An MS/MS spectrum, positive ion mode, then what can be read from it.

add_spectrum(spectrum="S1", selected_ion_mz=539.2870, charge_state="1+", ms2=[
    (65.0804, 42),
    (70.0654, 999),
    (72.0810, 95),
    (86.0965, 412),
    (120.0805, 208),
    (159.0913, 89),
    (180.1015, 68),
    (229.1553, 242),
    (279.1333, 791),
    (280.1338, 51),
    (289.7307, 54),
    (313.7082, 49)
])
Ion formula probably C29H39N4O6+. RT 3.3 min.
Peak assignments: 70.0654 = C4H8N+; 72.0810 = C4H10N+; 86.0965 = C5H12N+; 120.0805 = C8H10N+; 159.0913 = C10H11N2+; 180.1015 = C10H14NO2+; 229.1553 = C11H21N2O3+; 279.1333 = C14H19N2O4+

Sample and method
Species: Mus musculus
Acquired on: Q Exactive
Preparation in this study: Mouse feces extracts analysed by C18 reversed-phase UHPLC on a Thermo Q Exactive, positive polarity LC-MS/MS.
Material: feces
Medium: high-fat diet
Data set: SEED - Fpr1
Accession: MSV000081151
